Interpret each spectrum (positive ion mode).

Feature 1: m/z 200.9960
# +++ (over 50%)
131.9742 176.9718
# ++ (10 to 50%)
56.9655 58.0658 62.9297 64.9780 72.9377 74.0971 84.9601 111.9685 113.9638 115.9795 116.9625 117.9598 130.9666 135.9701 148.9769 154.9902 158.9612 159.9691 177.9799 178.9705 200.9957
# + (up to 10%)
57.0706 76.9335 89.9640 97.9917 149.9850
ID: Likely inorganic or metal-containing ion. (p = 0.80). RT 0.8 min.

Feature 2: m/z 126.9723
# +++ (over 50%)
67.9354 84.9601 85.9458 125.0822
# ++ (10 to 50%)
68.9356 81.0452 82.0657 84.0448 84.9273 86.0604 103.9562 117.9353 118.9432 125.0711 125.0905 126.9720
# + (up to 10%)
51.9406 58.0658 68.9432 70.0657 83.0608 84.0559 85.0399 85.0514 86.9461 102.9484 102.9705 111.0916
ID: Probably not a sample metabolite as such: chromium adduct ion, CrC2H5NO2+. (p = 0.69). RT 0.8 min.

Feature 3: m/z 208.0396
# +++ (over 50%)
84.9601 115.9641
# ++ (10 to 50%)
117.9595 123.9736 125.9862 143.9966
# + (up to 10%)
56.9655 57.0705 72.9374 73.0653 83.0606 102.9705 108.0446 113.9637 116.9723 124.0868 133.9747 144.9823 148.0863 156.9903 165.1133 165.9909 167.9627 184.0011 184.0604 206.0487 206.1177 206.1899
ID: By mass alone: 73.0653 C4H9O+. No formula scored well. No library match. RT 0.8 min.

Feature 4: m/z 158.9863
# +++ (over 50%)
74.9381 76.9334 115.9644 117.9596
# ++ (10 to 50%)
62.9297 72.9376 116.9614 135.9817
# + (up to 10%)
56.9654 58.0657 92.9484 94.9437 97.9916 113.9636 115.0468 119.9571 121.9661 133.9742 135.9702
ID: Likely inorganic or metal-containing ion. (p = 0.80). RT 0.8 min.

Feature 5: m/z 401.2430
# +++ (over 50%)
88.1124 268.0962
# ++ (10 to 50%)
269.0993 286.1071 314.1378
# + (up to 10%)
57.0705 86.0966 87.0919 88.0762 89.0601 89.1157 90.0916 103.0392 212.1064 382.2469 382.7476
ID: By mass alone: 88.1124 C5H14N+, 88.0762 C4H10NO+. No formula scored well. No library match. RT 0.8 min.

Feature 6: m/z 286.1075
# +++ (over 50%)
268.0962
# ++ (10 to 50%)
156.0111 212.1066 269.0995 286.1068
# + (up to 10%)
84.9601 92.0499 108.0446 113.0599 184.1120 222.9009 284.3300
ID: Ion formula C16H16NO4+; adduct and structure open. RT 0.8 min.

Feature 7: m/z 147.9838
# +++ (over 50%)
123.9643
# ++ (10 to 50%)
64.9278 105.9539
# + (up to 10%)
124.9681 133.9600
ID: Likely inorganic or metal-containing ion. (p = 0.80). RT 0.8 min.

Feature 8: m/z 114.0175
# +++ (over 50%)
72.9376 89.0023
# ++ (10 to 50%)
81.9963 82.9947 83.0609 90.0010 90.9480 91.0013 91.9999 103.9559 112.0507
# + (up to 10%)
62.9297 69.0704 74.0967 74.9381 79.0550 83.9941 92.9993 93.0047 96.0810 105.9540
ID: No formula scored well. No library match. RT 0.8 min.

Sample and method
MS platform: Q Exactive Plus
Run details: run type: standard; method: C8 reverse phase, positive mode ddMS2, Q Exactive Plus
Project: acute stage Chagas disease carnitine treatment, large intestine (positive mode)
Tags: Chagas disease, Trypanosoma cruzi, carnitine, acute stage, benznidazole
MassIVE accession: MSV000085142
